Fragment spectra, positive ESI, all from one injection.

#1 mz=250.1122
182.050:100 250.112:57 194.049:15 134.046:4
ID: Tentatively N-(3-methylbut-2-enyl)-2-methylsulfanyl-7H-purin-6-amine, CSc1nc(NCC=C(C)C)c2[nH]cnc2n1 (C11H15N5S, [M+H]+). RT 216 s.
Peak formulas, by exact mass: m/z 250.112 C11H16N5S+ precursor; m/z 194.049 C7H8N5S+ loss of C4H8; m/z 182.050 C6H8N5S+ loss of C5H8
Chance of each structure for C11H15N5S [M+H]+: N-(3-methylbut-2-enyl)-2-methylsulfanyl-7H-purin-6-amine, CSc1nc(NCC=C(C)C)c2[nH]cnc2n1 61%; not listed 39%

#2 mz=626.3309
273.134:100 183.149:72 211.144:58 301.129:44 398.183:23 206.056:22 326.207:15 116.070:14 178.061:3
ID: Ion C31H44N7O7+, likely [M+H]+ of C31H43N7O7; structure open. RT 222 s.
Peak formulas, by exact mass: m/z 398.183 C20H24N5O4+; m/z 326.207 C16H28N3O4+; m/z 301.129 C15H17N4O3+; m/z 273.134 C14H17N4O2+; m/z 211.144 C11H19N2O2+; m/z 206.056 C9H8N3O3+; m/z 183.149 C10H19N2O+; m/z 116.070 C5H10NO2+

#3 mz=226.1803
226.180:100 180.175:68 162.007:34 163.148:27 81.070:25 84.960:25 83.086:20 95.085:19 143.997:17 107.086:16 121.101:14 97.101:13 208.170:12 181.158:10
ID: Ion formula probably C13H24NO2+. RT 222 s.
Peak formulas, by exact mass: m/z 226.180 C13H24NO2+ precursor; m/z 208.170 C13H22NO+ loss of H2O; m/z 181.158 C12H21O+ loss of CH3NO; m/z 180.175 C12H22N+ loss of CH2O2; m/z 163.148 C12H19+ loss of CH5NO2; m/z 121.101 C9H13+; m/z 107.086 C8H11+; m/z 97.101 C7H13+; m/z 95.085 C7H11+; m/z 83.086 C6H11+; m/z 81.070 C6H9+

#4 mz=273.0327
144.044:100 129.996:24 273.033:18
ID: Likely Indolokine A5, O=C(O)c1csc(C(=O)c2c[nH]c3ccccc23)n1 (C13H8N2O3S, [M+H]+). Likely class: Indoles and derivatives. RT 223 s.
Peak formulas, by exact mass: m/z 273.033 C13H9N2O3S+ precursor; m/z 144.044 C9H6NO+; m/z 129.996 C4H4NO2S+
Chance of each structure for C13H8N2O3S [M+H]+: Indolokine A5, O=C(O)c1csc(C(=O)c2c[nH]c3ccccc23)n1 73%; 1H-indole-3-carbonyl 1,3-thiazole-4-carboxylate, O=C(OC(=O)c1c[nH]c2ccccc12)c1cscn1 3%; not listed 24%

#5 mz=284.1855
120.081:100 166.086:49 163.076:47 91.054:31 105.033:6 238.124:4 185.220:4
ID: Ion formula probably C15H26NO4+. This spectrum alone may not be enough to confirm it. RT 224 s.
Peak formulas, by exact mass: m/z 166.086 C9H12NO2+; m/z 120.081 C8H10N+; m/z 105.033 C7H5O+; m/z 91.054 C7H7+

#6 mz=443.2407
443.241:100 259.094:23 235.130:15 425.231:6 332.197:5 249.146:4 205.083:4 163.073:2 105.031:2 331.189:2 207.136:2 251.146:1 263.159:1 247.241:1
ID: A weak lead: FA 24:6;O4, C24H36O6, [M+Na]+. RT 225 s.
Peak formulas, by exact mass: m/z 443.241 C24H36NaO6+ precursor; m/z 425.231 C24H34NaO5+ loss of H2O; m/z 332.197 C18H29NaO4+•; m/z 331.189 C18H28NaO4+; m/z 259.094 C13H16NaO4+; m/z 249.146 C13H22NaO3+; m/z 247.241 C18H31+; m/z 235.130 C12H20NaO3+; m/z 207.136 C11H20NaO2+; m/z 205.083 C10H14NaO3+; m/z 163.073 C8H12NaO2+; m/z 105.031 C5H6NaO+

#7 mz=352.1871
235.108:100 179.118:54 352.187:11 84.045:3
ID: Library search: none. Ranked ion formulas (unconfirmed): C17H26N3O5+ 0.80. If right, neutral C17H25N3O5, [M+H]+. If C17H26N3O5+: assigned ions: 235.108 C12H15N2O3+, 179.118 C10H15N2O+. RT 230 s.

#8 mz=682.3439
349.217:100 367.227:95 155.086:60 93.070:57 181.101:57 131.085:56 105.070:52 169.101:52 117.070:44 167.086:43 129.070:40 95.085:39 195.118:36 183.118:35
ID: [M+NH4]+ of C34H48O13; a weak lead is CC1CCCC=CC=CC(O)CC(O)CC=CC=CC(OC2OC(COC(=O)CCC(=O)O)C(O)C(O)C2O)CC=CC=CC(=O)O1 or something close to it. RT 235 s.
Peak formulas, by exact mass: m/z 367.227 C24H31O3+; m/z 349.217 C24H29O2+; m/z 183.118 C14H15+; m/z 181.101 C14H13+; m/z 169.101 C13H13+; m/z 167.086 C13H11+; m/z 155.086 C12H11+; m/z 131.085 C10H11+; m/z 129.070 C10H9+; m/z 117.070 C9H9+; m/z 105.070 C8H9+; m/z 95.085 C7H11+; m/z 93.070 C7H9+
Chance of each structure for C34H48O13 [M+NH4]+: Macrolactin W, CC1CCCC=CC=CC(O)CC(O)CC=CC=CC(OC(=O)CCC(=O)OC2OC(CO)C(O)C(O)C2O)CC=CC=CC(=O)O1 16%; CC1CCCC=CC=CC(O)CC(O)CC=CC=CC(OC2OC(COC(=O)CCC(=O)O)C(O)C(O)C2O)CC=CC=CC(=O)O1 14%; not listed 70%

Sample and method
Species: Bacillus
Mass spectrometer: Q Exactive
Study design: Bacillus strain 6639 was grown on solid medium at two temperatures, 30 C and 37 C, to compare its metabolite profiles. Uninoculated medium runs serve as controls.
Strain: 6639
Medium: M solid medium
Setting: 37 C incubation
Data set: Bacillus 6639
